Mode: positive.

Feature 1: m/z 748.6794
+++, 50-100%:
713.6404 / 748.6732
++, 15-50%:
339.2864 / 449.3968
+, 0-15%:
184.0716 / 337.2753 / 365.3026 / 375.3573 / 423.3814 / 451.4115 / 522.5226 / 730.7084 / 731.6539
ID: Mass differences fit NH3 to 731.6539. No confident formula. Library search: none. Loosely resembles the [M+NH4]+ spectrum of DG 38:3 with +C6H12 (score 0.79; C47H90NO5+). tR 9.4 min.

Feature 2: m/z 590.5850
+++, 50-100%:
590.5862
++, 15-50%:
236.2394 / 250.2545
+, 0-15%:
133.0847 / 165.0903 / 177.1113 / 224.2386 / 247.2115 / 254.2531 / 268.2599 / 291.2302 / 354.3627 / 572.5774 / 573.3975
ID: Best ion formula, uncertain: C39H76NO2+. A better scan would help confirm this. tR 8.3 min.

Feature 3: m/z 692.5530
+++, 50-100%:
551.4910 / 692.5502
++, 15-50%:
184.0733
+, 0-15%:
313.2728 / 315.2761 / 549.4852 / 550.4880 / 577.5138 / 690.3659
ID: Candidate ion formulas, none certain: C38H79NO7P+ (96% of fragment height). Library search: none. tR 6.3 min.

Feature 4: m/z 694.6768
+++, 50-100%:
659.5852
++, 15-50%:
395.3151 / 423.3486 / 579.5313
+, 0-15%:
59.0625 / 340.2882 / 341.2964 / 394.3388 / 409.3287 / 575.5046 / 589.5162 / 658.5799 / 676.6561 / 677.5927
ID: Likely inorganic or metal-containing ion. A better scan would help confirm this. tR 8.6 min.

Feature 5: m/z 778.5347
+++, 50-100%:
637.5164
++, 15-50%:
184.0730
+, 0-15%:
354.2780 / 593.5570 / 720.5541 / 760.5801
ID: The ion is C44H77NO8P+. tR 6.4 min.

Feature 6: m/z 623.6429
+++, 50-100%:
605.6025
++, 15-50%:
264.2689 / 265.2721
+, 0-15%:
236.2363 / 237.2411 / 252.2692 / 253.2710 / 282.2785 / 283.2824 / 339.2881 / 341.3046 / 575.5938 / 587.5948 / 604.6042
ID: Best ion formula, uncertain: C40H83N2O2+. This ion alone may not settle the call. Some main peaks are unassigned, so the spectrum may be mixed. tR 8.5 min.

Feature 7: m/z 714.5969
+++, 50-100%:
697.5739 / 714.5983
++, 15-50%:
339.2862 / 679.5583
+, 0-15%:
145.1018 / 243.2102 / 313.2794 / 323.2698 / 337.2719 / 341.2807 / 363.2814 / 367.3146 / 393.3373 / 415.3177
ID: Mass differences fit NH3 to 697.5739, H2O + NH3 to 679.5583. Candidate ion formulas, none certain: C40H80N3O7+ (86% of fragment height). Top candidate: [M+NH4]+ of C40H76N2O7. Under C40H80N3O7+: peaks explained: 697.5739 C40H77N2O7+, 679.5583 C40H75N2O6+, 415.3177 C22H43N2O5+, 341.2807 C19H37N2O3+, 323.2698 C19H35N2O2+. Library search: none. tR 8.2 min.

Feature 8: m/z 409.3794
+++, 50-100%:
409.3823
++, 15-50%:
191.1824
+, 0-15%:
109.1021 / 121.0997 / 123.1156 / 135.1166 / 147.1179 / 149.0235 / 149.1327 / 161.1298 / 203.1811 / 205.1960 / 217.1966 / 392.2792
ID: The ion at 205.1960 would be the monomer if this is a proton-bound dimer. By mass alone: 149.1327 C11H17+, 135.1166 C10H15+. No confident formula. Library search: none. tR 6.5 min.

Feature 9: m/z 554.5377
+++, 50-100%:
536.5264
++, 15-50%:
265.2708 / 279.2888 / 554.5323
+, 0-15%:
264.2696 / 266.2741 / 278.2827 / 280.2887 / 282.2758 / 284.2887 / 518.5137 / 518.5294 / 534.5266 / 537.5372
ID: Best ion formula, uncertain: C35H70NO3+. What was isolated is the M+2 isotope of that ion. tR 7.1 min.

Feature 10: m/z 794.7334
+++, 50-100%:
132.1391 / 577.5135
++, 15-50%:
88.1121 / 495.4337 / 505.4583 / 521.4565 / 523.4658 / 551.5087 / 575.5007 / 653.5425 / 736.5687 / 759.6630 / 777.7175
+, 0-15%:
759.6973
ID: Mass differences fit H2O + NH3 to 759.6973. By mass alone: 132.1391 C7H18NO+, 88.1121 C5H14N+. No confident formula. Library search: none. tR 9.2 min.

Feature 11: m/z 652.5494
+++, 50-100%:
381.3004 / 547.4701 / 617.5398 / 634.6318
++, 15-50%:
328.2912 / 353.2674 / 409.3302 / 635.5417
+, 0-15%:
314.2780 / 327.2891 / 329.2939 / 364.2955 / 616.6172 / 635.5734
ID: Best ion formula, uncertain: C39H74NO6+. tR 8.0 min.
Peak formulas, by exact mass: 327.2891: C20H39O3+; 353.2674: C21H37O4+; 381.3004: C23H41O4+; 409.3302: C25H45O4+; 547.4701: C35H63O4+ loss of C4H11NO2; 617.5398: C39H71NO4+•

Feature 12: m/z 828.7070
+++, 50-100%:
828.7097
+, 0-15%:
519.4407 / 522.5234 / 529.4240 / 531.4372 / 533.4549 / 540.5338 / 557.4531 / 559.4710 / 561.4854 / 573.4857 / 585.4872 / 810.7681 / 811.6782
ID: The ion is C52H94NO6+. tR 9.7 min.
Peak formulas, by exact mass: 519.4407: C33H59O4+; 522.5234: C34H68NO2+; 529.4240: C34H57O4+; 531.4372: C34H59O4+; 533.4549: C34H61O4+; 540.5338: C34H70NO3+; 557.4531: C36H61O4+; 559.4710: C36H63O4+; 561.4854: C36H65O4+; 573.4857: C37H65O4+; 585.4872: C38H65O4+; 811.6782: C52H91O6+ loss of NH3; 828.7097: precursor

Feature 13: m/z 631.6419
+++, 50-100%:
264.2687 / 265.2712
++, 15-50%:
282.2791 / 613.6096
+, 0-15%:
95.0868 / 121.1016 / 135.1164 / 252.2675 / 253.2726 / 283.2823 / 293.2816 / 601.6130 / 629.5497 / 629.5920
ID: By mass alone: 135.1164 C10H15+, 121.1016 C9H13+. No confident formula. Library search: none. tR 8.5 min.

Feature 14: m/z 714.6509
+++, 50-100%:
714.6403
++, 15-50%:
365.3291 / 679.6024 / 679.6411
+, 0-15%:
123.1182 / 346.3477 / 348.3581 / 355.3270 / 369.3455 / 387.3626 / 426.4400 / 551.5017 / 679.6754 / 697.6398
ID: Best ion formula, uncertain: C43H86NO6+. What was isolated is the M+2 isotope of that ion. tR 9.7 min.

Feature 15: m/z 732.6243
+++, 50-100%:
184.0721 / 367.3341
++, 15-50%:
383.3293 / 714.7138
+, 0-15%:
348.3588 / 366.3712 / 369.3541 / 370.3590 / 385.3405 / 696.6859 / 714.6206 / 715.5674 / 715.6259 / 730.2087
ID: Best ion formula, uncertain: C42H87NO6P+. tR 9.4 min.
Peak formulas, by exact mass: 184.0721: C5H15NO4P+; 366.3712: C24H48NO+; 367.3341: C27H43+; 383.3293: C27H43O+

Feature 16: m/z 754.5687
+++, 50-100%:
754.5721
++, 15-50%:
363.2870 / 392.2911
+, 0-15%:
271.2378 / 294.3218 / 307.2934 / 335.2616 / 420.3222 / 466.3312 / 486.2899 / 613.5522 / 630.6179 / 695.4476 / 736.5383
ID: A weak lead: PE O-38:4, C43H80NO7P, [M+H]+. tR 7.7 min.
Peak formulas, by exact mass: 335.2616: C24H33N+•; 363.2870: C23H39O3+; 392.2911: C20H43NO4P+; 420.3222: C22H47NO4P+; 466.3312: C23H49NO6P+; 613.5522: C41H73O3+ loss of C2H8NO4P; 630.6179: C42H80NO2+ loss of CHO5P; 754.5721: precursor

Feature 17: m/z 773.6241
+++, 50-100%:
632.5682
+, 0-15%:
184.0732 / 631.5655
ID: A weak lead: HexCer 37:2;O3, C43H81NO9, [M+NH4]+. tR 7.6 min.
Peak formulas, by exact mass: 631.5655: C41H75O4+ loss of C2H10N2O5

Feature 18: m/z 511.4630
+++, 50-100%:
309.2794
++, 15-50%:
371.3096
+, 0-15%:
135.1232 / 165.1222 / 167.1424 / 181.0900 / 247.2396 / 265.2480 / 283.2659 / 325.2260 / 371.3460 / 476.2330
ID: Candidate ion formulas, none certain: C32H64O2P+ (33% of fragment height). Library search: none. tR 7.6 min.

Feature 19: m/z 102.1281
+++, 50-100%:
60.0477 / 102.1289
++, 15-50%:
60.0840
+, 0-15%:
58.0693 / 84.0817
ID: Best ion formula, uncertain: C6H16N+. tR 7.1 min.

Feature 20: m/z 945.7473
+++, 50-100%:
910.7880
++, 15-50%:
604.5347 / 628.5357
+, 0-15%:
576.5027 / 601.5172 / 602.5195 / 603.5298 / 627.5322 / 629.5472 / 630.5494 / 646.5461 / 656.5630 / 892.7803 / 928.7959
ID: The ion is C59H102NaO7+. This ion alone may not settle the call. tR 9.6 min.

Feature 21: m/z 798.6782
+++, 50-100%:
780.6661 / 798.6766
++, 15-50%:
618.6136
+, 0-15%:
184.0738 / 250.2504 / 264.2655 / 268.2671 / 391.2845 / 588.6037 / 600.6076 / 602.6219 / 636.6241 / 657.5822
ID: Mass differences fit H2O to 780.6661, C6H12O6 to 618.6136. No confident formula. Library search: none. tR 8.2 min.

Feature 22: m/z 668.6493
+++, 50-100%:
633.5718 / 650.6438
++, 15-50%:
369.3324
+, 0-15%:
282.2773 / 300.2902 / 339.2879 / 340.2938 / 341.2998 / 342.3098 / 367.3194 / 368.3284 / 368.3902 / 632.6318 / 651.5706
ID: The ion is C42H86NO4+. tR 8.7 min.

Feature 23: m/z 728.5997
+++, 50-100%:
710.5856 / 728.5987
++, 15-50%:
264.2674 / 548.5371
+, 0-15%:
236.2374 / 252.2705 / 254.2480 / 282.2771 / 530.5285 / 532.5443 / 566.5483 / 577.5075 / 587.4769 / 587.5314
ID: The ion is C42H82NO8+. tR 6.9 min.

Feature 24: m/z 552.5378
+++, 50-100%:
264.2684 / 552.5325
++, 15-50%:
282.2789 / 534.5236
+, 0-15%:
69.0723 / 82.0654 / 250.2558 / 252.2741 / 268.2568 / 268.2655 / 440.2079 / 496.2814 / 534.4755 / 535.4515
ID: Likely the lipid Cer 35:1;O2 (C35H69NO3, [M+H]+). tR 7.8 min.
Peak formulas, by exact mass: 264.2684: C18H34N+; 282.2789: C18H36NO+; 534.5236: C35H68NO2+ loss of H2O; 552.5325: precursor

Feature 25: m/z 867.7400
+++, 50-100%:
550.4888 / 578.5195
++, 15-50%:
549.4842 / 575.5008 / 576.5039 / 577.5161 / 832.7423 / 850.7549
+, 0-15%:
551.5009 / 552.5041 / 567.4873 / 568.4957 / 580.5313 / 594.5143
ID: Best ion formula, uncertain: C56H99O6+. Some main peaks are unassigned, so the spectrum may be mixed. tR 9.4 min.

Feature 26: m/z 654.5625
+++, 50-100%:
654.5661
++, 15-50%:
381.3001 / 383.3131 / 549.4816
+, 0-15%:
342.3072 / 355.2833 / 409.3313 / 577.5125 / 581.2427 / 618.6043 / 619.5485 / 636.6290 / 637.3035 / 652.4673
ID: Best ion formula, uncertain: C39H76NO6+. A better scan would help confirm this. tR 8.4 min.
Peak formulas, by exact mass: 355.2833: C21H39O4+; 381.3001: C23H41O4+; 383.3131: C23H43O4+; 409.3313: C25H45O4+; 654.5661: precursor

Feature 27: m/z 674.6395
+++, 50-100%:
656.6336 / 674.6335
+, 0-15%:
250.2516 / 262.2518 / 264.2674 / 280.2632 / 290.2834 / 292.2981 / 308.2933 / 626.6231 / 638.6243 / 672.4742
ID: Candidate ion formulas, none certain: C44H84NO3+ (97% of fragment height). Under C44H84NO3+: peaks explained: 656.6336 C44H82NO2+, 638.6243 C44H80NO+, 290.2834 C20H36N+, 264.2674 C18H34N+, 262.2518 C18H32N+. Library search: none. tR 8.6 min.

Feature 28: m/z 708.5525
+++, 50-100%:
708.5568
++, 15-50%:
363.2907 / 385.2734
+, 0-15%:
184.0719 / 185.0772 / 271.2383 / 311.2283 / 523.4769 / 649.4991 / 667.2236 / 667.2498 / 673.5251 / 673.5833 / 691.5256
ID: Best ion formula, uncertain: C45H74NO5+. tR 7.5 min.
Peak formulas, by exact mass: 184.0719: C9H12O4+•; 363.2907: C23H39O3+; 385.2734: C25H37O3+; 523.4769: C36H61NO+•; 691.5256: C45H71O5+ loss of NH3; 708.5568: precursor

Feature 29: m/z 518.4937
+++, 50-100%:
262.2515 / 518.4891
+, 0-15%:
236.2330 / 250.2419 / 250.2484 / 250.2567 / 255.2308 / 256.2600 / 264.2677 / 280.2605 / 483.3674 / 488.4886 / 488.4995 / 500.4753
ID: Candidate ion formulas, none certain: C34H64NO2+ (37% of fragment height). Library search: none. tR 6.4 min.

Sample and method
Sample origin: Homo sapiens
Genotype: scrambled control
Dose: 200 uM
Medium: delipidated serum DMEM
Treatment: BSA-oleic acid
Strain: HuH-7_Lok
Method: positive mode QTOF
Time: 24 hours
Material: cells
Data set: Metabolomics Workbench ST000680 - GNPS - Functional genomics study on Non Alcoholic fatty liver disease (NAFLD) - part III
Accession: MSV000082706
